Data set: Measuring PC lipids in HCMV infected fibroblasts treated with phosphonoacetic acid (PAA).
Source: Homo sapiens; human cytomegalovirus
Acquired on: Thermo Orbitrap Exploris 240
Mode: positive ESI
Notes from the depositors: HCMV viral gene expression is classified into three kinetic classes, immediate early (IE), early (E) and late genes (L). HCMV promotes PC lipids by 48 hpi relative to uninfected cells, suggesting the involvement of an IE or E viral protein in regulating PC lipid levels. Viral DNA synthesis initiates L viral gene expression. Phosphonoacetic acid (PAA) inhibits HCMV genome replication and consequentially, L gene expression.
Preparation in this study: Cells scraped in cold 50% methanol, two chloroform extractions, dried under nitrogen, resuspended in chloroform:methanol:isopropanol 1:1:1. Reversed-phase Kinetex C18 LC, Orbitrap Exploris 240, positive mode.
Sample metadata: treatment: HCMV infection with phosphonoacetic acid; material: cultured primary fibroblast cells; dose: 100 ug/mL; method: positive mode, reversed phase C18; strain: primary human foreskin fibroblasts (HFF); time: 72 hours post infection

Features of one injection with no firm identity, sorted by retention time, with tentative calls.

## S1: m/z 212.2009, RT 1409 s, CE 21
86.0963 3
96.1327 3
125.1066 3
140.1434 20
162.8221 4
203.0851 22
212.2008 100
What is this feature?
The ion is C13H26NO+.

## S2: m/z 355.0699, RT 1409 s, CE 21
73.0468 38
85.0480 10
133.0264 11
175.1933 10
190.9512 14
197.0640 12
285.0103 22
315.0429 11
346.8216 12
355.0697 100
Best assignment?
Likely siloxane background ion. This scan alone may not settle the call.

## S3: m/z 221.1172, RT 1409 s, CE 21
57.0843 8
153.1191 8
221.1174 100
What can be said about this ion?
Best ion formula, uncertain: C13H17O3+. This scan alone may not settle the call.

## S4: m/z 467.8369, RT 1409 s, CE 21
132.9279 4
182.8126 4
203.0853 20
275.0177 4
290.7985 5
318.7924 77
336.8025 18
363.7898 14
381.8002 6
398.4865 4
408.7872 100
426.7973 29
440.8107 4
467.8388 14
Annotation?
Likely inorganic or metal-containing ion.

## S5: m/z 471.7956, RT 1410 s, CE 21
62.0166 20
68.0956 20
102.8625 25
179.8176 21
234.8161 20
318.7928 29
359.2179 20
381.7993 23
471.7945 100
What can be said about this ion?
Likely inorganic or metal-containing ion.

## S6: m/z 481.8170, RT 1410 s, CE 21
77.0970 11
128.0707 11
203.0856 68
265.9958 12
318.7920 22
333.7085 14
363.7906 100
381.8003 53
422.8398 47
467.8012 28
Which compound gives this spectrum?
Likely inorganic or metal-containing ion. The spectrum may be mixed.

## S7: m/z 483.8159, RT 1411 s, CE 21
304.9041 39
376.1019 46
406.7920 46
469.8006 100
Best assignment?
Likely inorganic or metal-containing ion.

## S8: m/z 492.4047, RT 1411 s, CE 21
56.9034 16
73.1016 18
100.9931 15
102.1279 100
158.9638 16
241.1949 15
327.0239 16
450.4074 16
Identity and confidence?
Best ion formula, uncertain: C30H54NO4+.
Peak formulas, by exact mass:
- m/z 73.1016 C5H13+
- m/z 102.1279 C6H16N+
- m/z 241.1949 C18H25+
